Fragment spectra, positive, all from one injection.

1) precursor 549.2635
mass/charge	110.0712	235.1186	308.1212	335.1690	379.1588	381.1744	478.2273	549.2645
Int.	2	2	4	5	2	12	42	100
ann	C5H8N3+	-	-	-	-	-	C20H33N5NaO7+ (loss of C3H5NO)	C23H38N6NaO8+ precursor
Assignment: Likely formula C23H38N6O8 ([M+Na]+, ion C23H38N6NaO8+). This ion alone may not settle the call. (p = 0.89). Retention time: 1.7 min.

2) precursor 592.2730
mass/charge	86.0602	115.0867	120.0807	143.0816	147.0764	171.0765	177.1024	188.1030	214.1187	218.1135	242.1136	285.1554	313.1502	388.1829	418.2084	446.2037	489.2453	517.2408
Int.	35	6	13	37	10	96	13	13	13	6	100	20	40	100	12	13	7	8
ann	C4H8NO+	C5H11N2O+	C8H10N+	C6H11N2O2+	C5H11N2O3+	C7H11N2O3+	C10H13N2O+	C7H14N3O3+	C9H16N3O3+	C8H16N3O4+	C10H16N3O4+	-	-	C15H26N5O7+	-	C21H28N5O6+ (loss of C5H10N2O3)	C23H33N6O6+ (loss of C3H5NO3)	C24H33N6O7+ (loss of C2H5NO2)
Assignment: Likely formula C26H37N7O9 ([M+H]+, ion C26H38N7O9+). (p = 0.82). Retention time: 1.7 min.
Ranked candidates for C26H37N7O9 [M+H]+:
- CC(NC(=O)CNC(=O)C1CC(O)CN1C(=O)C(Cc1ccccc1)NC(=O)CN)C(=O)NC(C)C(=O)NCC(=O)O (in silico): 15%
- something else: 85%

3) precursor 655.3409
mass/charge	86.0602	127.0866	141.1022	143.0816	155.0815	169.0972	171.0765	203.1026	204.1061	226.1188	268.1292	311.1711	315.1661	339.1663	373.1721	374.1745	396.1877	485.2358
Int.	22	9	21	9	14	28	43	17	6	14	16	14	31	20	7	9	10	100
ann	C4H8NO+	C6H11N2O+	C7H13N2O+	C6H11N2O2+	C7H11N2O2+	C8H13N2O2+	C7H11N2O3+	C8H15N2O4+	-	C10H16N3O3+	C12H18N3O4+	-	-	-	-	-	-	C20H33N6O8+ (loss of C8H14N2O2)
Assignment: Likely formula C28H46N8O10 ([M+H]+, ion C28H47N8O10+). (p = 0.81). Retention time: 1.8 min.

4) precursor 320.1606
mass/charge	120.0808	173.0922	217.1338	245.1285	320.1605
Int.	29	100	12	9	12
ann	C8H10N+	C7H13N2O3+ (loss of C9H9NO)	C13H17N2O+ (loss of C3H5NO3)	C14H17N2O2+ (loss of C2H5NO2)	C16H22N3O4+ precursor
Assignment: [M+H]+ of C16H21N3O4; probably Phe-Pro-Gly, NC(Cc1ccccc1)C(=O)N1CCCC1C(=O)NCC(=O)O or a near isomer. Likely class: Carboxylic acids and derivatives. (p = 0.81). Retention time: 1.7 min.
Ranked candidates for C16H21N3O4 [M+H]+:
- Phe-Pro-Gly, NC(Cc1ccccc1)C(=O)N1CCCC1C(=O)NCC(=O)O: 81%
- something else: 19%

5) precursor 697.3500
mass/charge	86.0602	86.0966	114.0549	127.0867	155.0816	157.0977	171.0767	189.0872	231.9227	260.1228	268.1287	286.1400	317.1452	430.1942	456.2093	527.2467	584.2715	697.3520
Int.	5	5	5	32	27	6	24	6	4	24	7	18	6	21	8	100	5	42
ann	C4H8NO+	C5H12N+	C5H8NO2+	C6H11N2O+	C7H11N2O2+	C7H13N2O2+	C7H11N2O3+	C7H13N2O4+	-	C8H16N6O4+•	C12H18N3O4+	-	-	C17H28N5O8+	C19H30N5O8+	-	C29H38N5O8+ (loss of CH11N3O3)	C30H49N8O11+ precursor
Assignment: Likely formula C30H48N8O11 ([M+H]+, ion C30H49N8O11+). Likely class: Polypeptides. (p = 0.78). Retention time: 1.7 min.

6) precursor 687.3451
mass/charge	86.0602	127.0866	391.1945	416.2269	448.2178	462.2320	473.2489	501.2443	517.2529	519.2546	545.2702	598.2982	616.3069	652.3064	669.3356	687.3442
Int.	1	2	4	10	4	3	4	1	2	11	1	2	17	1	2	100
ann	C4H8NO+	C6H11N2O+	-	-	-	-	-	-	-	-	-	-	-	-	C30H46N8NaO8+ (loss of H2O)	C30H48N8NaO9+ precursor
Assignment: Likely formula C30H48N8O9 ([M+Na]+, ion C30H48N8NaO9+). Likely class: Polypeptides. (p = 0.80). Retention time: 1.8 min.

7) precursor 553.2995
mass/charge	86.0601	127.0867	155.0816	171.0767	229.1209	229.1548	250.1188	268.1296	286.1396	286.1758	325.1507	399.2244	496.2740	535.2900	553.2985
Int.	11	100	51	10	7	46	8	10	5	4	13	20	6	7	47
ann	C4H8NO+	C6H11N2O+	C7H11N2O2+	C7H11N2O3+	-	C11H21N2O3+	C12H16N3O3+	C12H18N3O4+	C12H20N3O5+	C13H24N3O4+	C14H21N4O5+	C18H31N4O6+ (loss of C7H10N2O2)	-	C25H39N6O7+ (loss of H2O)	C25H41N6O8+ precursor
Assignment: Likely formula C25H40N6O8 ([M+H]+, ion C25H41N6O8+). (p = 0.80). Retention time: 1.8 min.

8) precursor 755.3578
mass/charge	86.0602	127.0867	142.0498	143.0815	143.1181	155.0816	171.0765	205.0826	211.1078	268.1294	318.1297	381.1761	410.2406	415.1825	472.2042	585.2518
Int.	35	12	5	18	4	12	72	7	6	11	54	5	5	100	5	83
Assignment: Candidate ion formulas, none certain: C31H55N4O17+ (100% of fragment height). By mass alone: 171.0765 C7H11N2O3+, 155.0816 C7H11N2O2+, 143.0815 C6H11N2O2+, 127.0867 C6H11N2O+, 86.0602 C4H8NO+. Retention time: 1.7 min.

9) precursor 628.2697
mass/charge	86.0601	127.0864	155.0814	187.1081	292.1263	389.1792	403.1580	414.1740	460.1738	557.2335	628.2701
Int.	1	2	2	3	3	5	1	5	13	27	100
ann	C4H8NO+	C6H11N2O+	C7H11N2O2+	C8H15N2O3+	-	-	-	-	-	-	C27H39N7NaO9+ precursor
Assignment: Ion formula probably C27H39N7NaO9+. (p = 0.61). Retention time: 1.7 min.
Ranked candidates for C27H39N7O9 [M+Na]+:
- CC(NC(=O)C1CCCN1C(=O)CNC(=O)C1CCCN1C(=O)C1CCCN1C(=O)CNC(=O)C1CCC(=O)N1)C(=O)O (in silico): 16%
- something else: 84%

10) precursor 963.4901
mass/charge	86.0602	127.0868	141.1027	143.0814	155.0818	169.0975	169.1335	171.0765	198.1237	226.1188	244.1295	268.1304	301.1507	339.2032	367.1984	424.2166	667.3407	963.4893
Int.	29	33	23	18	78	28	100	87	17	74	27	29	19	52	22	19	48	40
ann	C4H8NO+	C6H11N2O+	C7H13N2O+	C6H11N2O2+	C7H11N2O2+	C8H13N2O2+	C9H17N2O+	C7H11N2O3+	C9H16N3O2+	C10H16N3O3+	C10H18N3O4+	-	-	-	-	-	-	C42H67N12O14+ precursor
Assignment: Ion formula probably C42H67N12O14+. (p = 0.53). Retention time: 1.8 min.

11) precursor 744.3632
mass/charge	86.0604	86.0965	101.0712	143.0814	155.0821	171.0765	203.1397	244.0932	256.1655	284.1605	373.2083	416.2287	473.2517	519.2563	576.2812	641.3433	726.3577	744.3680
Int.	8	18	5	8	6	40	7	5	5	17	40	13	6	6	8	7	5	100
ann	C4H8NO+	C5H12N+	C4H9N2O+	C6H11N2O2+	C7H11N2O2+	C7H11N2O3+	C9H19N2O3+	-	C12H22N3O3+	-	-	-	-	-	-	C31H45N8O7+ (loss of CH6NNaO3)	C32H49N9NaO9+ (loss of H2O)	C32H51N9NaO10+ precursor
Assignment: Ion formula probably C32H51N9NaO10+. This ion alone may not settle the call. (p = 0.63). Retention time: 1.7 min.

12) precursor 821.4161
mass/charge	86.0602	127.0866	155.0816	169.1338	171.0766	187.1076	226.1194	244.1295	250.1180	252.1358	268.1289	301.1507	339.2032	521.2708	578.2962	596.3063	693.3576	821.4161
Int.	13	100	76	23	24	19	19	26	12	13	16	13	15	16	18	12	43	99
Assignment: By mass alone: 171.0766 C7H11N2O3+, 169.1338 C9H17N2O+, 155.0816 C7H11N2O2+, 127.0866 C6H11N2O+, 86.0602 C4H8NO+. Retention time: 1.7 min.

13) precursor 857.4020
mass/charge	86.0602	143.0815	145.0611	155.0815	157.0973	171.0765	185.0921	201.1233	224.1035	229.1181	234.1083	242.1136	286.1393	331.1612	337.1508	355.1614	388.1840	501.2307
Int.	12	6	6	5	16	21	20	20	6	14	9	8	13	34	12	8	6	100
ann	C4H8NO+	C6H11N2O2+	C5H9N2O3+	C7H11N2O2+	C7H13N2O2+	C7H11N2O3+	C8H13N2O3+	C9H17N2O3+	C10H14N3O3+	C10H17N2O4+	C8H16N3O5+	C10H16N3O4+	C12H20N3O5+	-	-	-	-	-
Assignment: Likely formula C35H56N10O15 ([M+H]+, ion C35H57N10O15+). (p = 0.77). Retention time: 1.7 min.

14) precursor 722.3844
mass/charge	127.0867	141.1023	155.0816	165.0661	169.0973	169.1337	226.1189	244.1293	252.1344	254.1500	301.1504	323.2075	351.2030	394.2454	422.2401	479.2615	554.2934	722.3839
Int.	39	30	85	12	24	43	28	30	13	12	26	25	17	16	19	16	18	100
ann	C6H11N2O+	C7H13N2O+	C7H11N2O2+	C8H9N2O2+	C8H13N2O2+	C9H17N2O+	C10H16N3O3+	C10H18N3O4+	C12H18N3O3+	C12H20N3O3+	-	-	-	-	-	-	C24H40N7O8+ (loss of C8H12N2O2)	C32H52N9O10+ precursor
Assignment: Likely formula C32H51N9O10 ([M+H]+, ion C32H52N9O10+). (p = 0.78). Retention time: 1.7 min.

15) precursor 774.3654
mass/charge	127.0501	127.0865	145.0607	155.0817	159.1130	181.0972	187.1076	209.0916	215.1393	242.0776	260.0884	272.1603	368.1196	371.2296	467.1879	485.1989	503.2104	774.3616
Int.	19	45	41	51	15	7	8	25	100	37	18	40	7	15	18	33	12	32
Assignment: By mass alone: 159.1130 C7H15N2O2+, 155.0817 C7H11N2O2+, 145.0607 C5H9N2O3+, 127.0865 C6H11N2O+, 127.0501 C5H7N2O2+. Retention time: 1.8 min.

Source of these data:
Organism: Pseudomonas sp. 1606
Mass spectrometer: Q Exactive
Preparation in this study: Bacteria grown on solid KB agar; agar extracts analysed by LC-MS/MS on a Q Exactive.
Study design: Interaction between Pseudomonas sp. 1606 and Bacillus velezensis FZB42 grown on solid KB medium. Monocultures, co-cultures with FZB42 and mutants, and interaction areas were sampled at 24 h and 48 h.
Time: 24 h
Study: Pseud Bac interaction
Keywords: Bacterial interactions
